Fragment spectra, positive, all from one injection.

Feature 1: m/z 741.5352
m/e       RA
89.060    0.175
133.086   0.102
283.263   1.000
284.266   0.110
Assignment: Fragments: 283.263 C18H35O2+, 89.060 C4H9O2+. [M+H]+ of C38H76O13; probably CCCCCCCCCCCCCCCC(=O)OCCOCCOCCOCCOCCOCCOCCOCCOCCOCCOCCO or a near isomer. Retention 7.8 min.
Structure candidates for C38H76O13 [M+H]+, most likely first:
CCCCCCCCCCCCCCCC(=O)OCCOCCOCCOCCOCCOCCOCCOCCOCCOCCOCCO: 74%
not listed: 26%

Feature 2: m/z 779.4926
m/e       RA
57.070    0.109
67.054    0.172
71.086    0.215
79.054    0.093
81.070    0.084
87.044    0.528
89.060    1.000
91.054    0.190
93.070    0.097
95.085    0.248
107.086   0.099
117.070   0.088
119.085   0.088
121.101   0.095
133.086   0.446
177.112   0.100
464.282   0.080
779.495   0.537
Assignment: By mass alone: 107.086 C8H11+, 95.085 C7H11+, 91.054 C7H7+, 89.060 C4H9O2+, 87.044 C4H7O2+, 71.086 C5H11+, 67.054 C5H7+, 57.070 C4H9+. Formula: undetermined. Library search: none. Retention 7.8 min.

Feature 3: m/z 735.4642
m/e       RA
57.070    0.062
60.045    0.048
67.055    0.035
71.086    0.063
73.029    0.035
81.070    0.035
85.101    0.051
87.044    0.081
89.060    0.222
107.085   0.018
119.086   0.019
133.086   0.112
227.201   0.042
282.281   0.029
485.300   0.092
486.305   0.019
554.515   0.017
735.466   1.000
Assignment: By mass alone: 89.060 C4H9O2+, 87.044 C4H7O2+, 85.101 C6H13+, 81.070 C6H9+, 71.086 C5H11+, 67.055 C5H7+, 60.045 C2H6NO+, 57.070 C4H9+. Formula: undetermined. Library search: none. Retention 7.9 min.

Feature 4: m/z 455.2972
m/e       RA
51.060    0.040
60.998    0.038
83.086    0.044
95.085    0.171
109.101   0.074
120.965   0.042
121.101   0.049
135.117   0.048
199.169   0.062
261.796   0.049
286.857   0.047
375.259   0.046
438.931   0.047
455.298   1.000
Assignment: Tentative composition C23H44NaO7+. This ion alone may not settle the call. Retention 7.9 min.

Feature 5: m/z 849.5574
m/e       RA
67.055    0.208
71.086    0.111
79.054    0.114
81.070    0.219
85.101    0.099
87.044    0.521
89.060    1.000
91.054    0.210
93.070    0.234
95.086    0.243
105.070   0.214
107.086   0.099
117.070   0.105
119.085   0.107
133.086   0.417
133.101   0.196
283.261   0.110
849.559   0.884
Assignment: Tentative composition C42H82NaO15+. This ion alone may not settle the call. Retention 7.9 min.

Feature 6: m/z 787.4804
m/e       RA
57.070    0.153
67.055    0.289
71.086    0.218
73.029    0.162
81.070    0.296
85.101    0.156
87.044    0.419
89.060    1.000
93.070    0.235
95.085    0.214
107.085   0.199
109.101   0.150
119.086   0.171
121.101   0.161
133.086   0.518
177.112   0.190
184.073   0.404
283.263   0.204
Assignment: By mass alone: 107.085 C8H11+, 95.085 C7H11+, 93.070 C7H9+, 89.060 C4H9O2+, 87.044 C4H7O2+, 81.070 C6H9+, 71.086 C5H11+, 67.055 C5H7+. Formula: undetermined. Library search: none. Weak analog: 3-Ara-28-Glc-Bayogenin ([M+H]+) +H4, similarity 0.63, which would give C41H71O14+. Retention 7.9 min.

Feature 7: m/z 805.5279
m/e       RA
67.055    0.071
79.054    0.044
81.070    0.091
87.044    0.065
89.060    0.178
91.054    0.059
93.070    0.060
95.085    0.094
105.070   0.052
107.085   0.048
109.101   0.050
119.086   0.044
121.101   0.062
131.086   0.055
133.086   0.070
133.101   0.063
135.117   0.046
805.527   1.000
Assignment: By mass alone: 121.101 C9H13+, 95.085 C7H11+, 93.070 C7H9+, 91.054 C7H7+, 89.060 C4H9O2+, 87.044 C4H7O2+, 81.070 C6H9+, 67.055 C5H7+. Formula: undetermined. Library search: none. Retention 7.9 min.

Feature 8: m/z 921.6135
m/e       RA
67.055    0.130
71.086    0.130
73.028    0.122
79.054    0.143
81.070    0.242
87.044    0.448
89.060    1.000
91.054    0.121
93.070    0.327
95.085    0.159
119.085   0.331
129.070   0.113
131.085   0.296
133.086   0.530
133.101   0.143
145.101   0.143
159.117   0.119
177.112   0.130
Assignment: Tentatively CCCCCCCCC=CCCCCCCCC(=O)OCCOCCOCCOCCOCCOCCOCCOCCOCCOCCOCCOCCOCCOCCO or a related isomer (C46H90O16, [M+Na]+). This ion alone may not settle the call. Retention 7.9 min.

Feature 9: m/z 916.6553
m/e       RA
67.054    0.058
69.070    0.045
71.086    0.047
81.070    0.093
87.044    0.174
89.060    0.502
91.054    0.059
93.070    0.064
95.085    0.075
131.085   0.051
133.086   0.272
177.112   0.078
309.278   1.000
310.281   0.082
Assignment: [M+NH4]+ of C46H90O16; probably CCCCCCCCC=CCCCCCCCC(=O)OCCOCCOCCOCCOCCOCCOCCOCCOCCOCCOCCOCCOCCOCCO or a near isomer. Retention 7.9 min.
Structure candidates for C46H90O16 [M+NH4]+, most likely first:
CCCCCCCCC=CCCCCCCCC(=O)OCCOCCOCCOCCOCCOCCOCCOCCOCCOCCOCCOCCOCCOCCO: 72%
not listed: 28%

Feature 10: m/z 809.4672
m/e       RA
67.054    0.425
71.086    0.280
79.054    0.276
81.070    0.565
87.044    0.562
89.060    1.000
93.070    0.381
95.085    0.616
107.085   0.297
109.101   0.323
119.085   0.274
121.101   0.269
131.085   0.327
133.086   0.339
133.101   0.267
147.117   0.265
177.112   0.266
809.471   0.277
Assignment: By mass alone: 131.085 C10H11+, 109.101 C8H13+, 95.085 C7H11+, 93.070 C7H9+, 89.060 C4H9O2+, 87.044 C4H7O2+, 81.070 C6H9+, 67.054 C5H7+. Formula: undetermined. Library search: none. Retention 7.9 min.

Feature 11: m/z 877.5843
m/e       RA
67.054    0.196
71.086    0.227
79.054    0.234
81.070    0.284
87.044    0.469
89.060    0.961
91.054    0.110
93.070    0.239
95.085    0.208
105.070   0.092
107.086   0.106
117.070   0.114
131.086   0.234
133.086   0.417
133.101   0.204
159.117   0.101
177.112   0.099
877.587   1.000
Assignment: By mass alone: 131.086 C10H11+, 95.085 C7H11+, 93.070 C7H9+, 89.060 C4H9O2+, 87.044 C4H7O2+, 81.070 C6H9+, 79.054 C6H7+, 71.086 C5H11+. Formula: undetermined. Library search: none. Retention 7.9 min.

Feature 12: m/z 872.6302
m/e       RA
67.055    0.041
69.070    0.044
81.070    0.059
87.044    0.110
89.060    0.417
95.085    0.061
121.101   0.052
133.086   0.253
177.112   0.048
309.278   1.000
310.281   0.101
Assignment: Peaks explained: 309.278 C20H37O2+, 121.101 C9H13+, 95.085 C7H11+, 89.060 C4H9O2+, 87.044 C4H7O2+, 81.070 C6H9+. C44H90NO15+; most likely C44H86O15 as [M+NH4]+. No structure assigned. Retention 7.9 min.
Structure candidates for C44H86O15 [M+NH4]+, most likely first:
CCCCCCCCC=CCCCCCCCC(=O)OCCOCCOCCOCCOCCOCCOCCOCCOCCOCCOCCOCCOCCO (in silico): 20%
not listed: 80%

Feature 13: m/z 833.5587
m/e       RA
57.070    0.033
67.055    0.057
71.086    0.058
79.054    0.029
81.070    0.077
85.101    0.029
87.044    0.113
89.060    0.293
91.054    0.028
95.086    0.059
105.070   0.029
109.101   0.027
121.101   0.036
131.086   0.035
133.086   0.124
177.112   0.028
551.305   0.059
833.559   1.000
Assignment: Tentative composition C42H82NaO14+. This ion alone may not settle the call. Retention 7.9 min.

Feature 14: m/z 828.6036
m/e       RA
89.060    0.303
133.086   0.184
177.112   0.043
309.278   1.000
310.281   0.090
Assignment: Peaks explained: 309.278 C20H37O2+, 177.112 C8H17O4+, 89.060 C4H9O2+. Tentatively CCCCCCCCC=CCCCCCCCC(=O)OCCOCCOCCOCCOCCOCCOCCOCCOCCOCCOCCOCCO or a related isomer (C42H82O14, [M+NH4]+). Retention 7.9 min.
Structure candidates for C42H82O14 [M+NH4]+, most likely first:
CCCCCCCCC=CCCCCCCCC(=O)OCCOCCOCCOCCOCCOCCOCCOCCOCCOCCOCCOCCO: 69%
not listed: 31%

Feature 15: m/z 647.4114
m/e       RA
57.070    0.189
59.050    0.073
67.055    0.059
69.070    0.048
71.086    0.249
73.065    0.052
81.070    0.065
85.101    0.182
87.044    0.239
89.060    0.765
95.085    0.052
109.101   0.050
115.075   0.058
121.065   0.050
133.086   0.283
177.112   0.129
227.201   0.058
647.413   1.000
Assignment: By mass alone: 89.060 C4H9O2+, 87.044 C4H7O2+, 85.101 C6H13+, 81.070 C6H9+, 71.086 C5H11+, 67.055 C5H7+, 59.050 C3H7O+, 57.070 C4H9+. Formula candidates: C35H60NaO9+ (100% of fragment height). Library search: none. Retention 7.9 min.

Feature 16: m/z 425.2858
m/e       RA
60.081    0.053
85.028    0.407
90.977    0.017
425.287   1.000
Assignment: C22H42NaO6+; most likely C22H42O6 as [M+Na]+. No structure assigned. This ion alone may not settle the call. Retention 7.9 min.

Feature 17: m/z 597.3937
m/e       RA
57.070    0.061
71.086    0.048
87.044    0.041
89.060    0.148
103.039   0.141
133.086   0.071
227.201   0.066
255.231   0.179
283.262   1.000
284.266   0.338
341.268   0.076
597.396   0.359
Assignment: By mass alone: 103.039 C4H7O3+, 89.060 C4H9O2+, 57.070 C4H9+. Formula: undetermined. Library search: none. Retention 7.9 min.

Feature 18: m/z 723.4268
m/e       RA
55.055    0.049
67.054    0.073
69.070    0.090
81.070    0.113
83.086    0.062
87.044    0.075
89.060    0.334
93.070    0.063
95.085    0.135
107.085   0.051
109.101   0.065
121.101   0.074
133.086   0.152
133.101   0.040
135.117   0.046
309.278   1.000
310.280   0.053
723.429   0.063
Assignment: By mass alone: 121.101 C9H13+, 109.101 C8H13+, 95.085 C7H11+, 89.060 C4H9O2+, 87.044 C4H7O2+, 81.070 C6H9+, 69.070 C5H9+, 67.054 C5H7+. Formula candidates: C34H63N2O14+ (96% of fragment height). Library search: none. Retention 7.9 min.

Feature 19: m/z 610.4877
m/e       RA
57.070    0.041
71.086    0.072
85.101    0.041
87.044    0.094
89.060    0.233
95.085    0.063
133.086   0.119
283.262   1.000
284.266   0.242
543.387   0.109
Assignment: Fragment formulas: 283.262 C18H35O2+, 87.044 C4H7O2+. C32H68NO9+; most likely C32H64O9 as [M+NH4]+. No structure assigned. Retention 8.0 min.
Structure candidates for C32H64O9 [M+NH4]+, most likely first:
CCCCCCCCCCCCCCCC(=O)OCCOCCOCCOCCOCCOCCOCCOCC: 49%
CCCCCCCCCCCCCCCCCC(=O)OCCOCCOCCOCCOCCOCCOCCO: 8%
not listed: 43%

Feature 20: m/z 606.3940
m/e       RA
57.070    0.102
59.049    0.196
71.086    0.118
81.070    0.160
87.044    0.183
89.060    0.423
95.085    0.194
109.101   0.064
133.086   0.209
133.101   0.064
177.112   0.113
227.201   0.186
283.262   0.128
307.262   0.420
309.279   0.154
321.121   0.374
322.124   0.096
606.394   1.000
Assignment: By mass alone: 109.101 C8H13+, 95.085 C7H11+, 89.060 C4H9O2+, 87.044 C4H7O2+, 81.070 C6H9+, 71.086 C5H11+, 59.049 C3H7O+, 57.070 C4H9+. Formula: undetermined. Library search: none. Retention 8.0 min.

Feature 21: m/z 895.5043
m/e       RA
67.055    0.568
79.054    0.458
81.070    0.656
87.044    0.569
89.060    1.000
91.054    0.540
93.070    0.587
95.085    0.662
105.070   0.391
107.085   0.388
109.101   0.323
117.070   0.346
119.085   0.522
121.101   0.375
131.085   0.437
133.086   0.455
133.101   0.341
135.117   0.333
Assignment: By mass alone: 119.085 C9H11+, 95.085 C7H11+, 93.070 C7H9+, 91.054 C7H7+, 89.060 C4H9O2+, 87.044 C4H7O2+, 81.070 C6H9+, 67.055 C5H7+. Formula: undetermined. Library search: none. Retention 8.0 min.

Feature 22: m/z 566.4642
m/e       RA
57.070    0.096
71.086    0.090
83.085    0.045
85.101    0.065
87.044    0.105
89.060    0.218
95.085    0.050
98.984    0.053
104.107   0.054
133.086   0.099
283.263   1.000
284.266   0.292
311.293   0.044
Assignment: Fragments: 283.263 C18H35O2+, 95.085 C7H11+, 87.044 C4H7O2+, 85.101 C6H13+, 71.086 C5H11+, 57.070 C4H9+. Tentatively CCCCCCCCCCCCCCCC(=O)OCCOCCOCCOCCOCCOCCOCC or a related isomer (C30H60O8, [M+NH4]+). Retention 8.0 min.
Structure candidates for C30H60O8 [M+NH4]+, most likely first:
CCCCCCCCCCCCCCCC(=O)OCCOCCOCCOCCOCCOCCOCC: 60%
not listed: 40%

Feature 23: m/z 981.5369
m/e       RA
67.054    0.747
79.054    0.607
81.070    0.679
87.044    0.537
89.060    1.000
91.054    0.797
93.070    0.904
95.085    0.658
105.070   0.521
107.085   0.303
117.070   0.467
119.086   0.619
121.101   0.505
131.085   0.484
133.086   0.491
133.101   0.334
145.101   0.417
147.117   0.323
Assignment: By mass alone: 119.086 C9H11+, 95.085 C7H11+, 93.070 C7H9+, 91.054 C7H7+, 89.060 C4H9O2+, 81.070 C6H9+, 79.054 C6H7+, 67.054 C5H7+. Formula: undetermined. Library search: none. Retention 8.0 min.

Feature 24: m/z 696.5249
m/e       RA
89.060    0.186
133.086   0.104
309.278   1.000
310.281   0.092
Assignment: Fragment formulas: 309.278 C20H37O2+, 89.060 C4H9O2+. Tentatively CCCCCCCCC=CCCCCCCCC(=O)OCCOCCOCCOCCOCCOCCOCCOCCOCCO or a related isomer (C36H70O11, [M+NH4]+). Class: Fatty Acyls. Retention 8.0 min.
Structure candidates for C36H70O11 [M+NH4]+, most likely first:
CCCCCCCCC=CCCCCCCCC(=O)OCCOCCOCCOCCOCCOCCOCCOCCOCCO: 65%
not listed: 35%

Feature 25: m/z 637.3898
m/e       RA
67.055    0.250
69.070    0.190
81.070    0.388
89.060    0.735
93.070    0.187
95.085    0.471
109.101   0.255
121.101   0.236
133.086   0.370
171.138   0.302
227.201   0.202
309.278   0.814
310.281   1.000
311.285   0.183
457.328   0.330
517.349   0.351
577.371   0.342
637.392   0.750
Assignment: Losses from the precursor: C6H12O6 to 457.328. By mass alone: 171.138 C10H19O2+, 121.101 C9H13+, 109.101 C8H13+, 95.085 C7H11+, 89.060 C4H9O2+, 81.070 C6H9+, 69.070 C5H9+, 67.055 C5H7+. Formula: undetermined. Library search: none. Retention 8.0 min.

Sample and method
Source: Homo sapiens
MS platform: Q Exactive
Study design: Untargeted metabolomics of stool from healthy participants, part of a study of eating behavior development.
Sample: extract: ethanol-water (9:1); method: C18 RP-UHPLC, Q Exactive, positive mode; material: stool; clinical group: healthy
Data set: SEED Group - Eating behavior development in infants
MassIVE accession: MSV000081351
